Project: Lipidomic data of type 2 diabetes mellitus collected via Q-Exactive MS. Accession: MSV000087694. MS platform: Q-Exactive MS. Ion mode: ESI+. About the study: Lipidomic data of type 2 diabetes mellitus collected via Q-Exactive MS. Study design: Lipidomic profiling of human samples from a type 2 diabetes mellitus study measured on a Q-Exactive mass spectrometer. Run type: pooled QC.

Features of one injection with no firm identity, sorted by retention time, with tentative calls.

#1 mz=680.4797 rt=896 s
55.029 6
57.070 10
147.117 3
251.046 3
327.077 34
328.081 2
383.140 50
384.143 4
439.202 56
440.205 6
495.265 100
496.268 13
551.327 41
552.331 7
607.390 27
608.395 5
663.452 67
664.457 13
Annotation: Ion formula probably C42H67NO4P+. This ion alone may not settle the call.

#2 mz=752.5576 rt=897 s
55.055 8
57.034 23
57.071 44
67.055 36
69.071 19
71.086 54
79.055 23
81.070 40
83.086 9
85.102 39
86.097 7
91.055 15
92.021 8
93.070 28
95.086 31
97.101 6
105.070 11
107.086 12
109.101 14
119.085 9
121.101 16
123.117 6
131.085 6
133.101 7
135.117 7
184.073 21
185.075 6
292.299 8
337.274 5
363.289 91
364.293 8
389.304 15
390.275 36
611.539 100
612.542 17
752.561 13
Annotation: Ion formula probably C43H79NO7P+. A better scan would help confirm this. Estimated probability 0.78.
Assigned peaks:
55.055 C4H7+
57.034 C3H5O+
57.071 C4H9+
67.055 C5H7+
69.071 C5H9+
71.086 C5H11+
79.055 C6H7+
81.070 C6H9+
83.086 C6H11+
85.102 C6H13+
86.097 C5H12N+
91.055 C7H7+
93.070 C7H9+
95.086 C7H11+
97.101 C7H13+
105.070 C8H9+
107.086 C8H11+
109.101 C8H13+
119.085 C9H11+
121.101 C9H13+
123.117 C9H15+
131.085 C10H11+
133.101 C10H13+
135.117 C10H15+
184.073 C5H15NO4P+
337.274 C21H37O3+
752.561 C43H79NO7P+ precursor

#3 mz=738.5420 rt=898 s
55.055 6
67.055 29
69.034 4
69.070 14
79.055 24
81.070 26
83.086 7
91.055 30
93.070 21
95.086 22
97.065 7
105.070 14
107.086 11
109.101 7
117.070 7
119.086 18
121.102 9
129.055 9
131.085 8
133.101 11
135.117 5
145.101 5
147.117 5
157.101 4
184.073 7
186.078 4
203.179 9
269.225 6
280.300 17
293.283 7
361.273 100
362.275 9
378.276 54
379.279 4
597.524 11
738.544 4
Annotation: Ion formula C42H77NO7P+; adduct and structure open. Estimated probability 1.00.
Assigned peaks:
55.055 C4H7+
67.055 C5H7+
69.070 C5H9+
79.055 C6H7+
81.070 C6H9+
83.086 C6H11+
91.055 C7H7+
93.070 C7H9+
95.086 C7H11+
97.065 C6H9O+
105.070 C8H9+
107.086 C8H11+
109.101 C8H13+
117.070 C9H9+
119.086 C9H11+
121.102 C9H13+
129.055 C6H9O3+
131.085 C10H11+
133.101 C10H13+
135.117 C10H15+
145.101 C11H13+
147.117 C11H15+
157.101 C12H13+
184.073 C5H15NO4P+
203.179 C15H23+
738.544 C42H77NO7P+ precursor
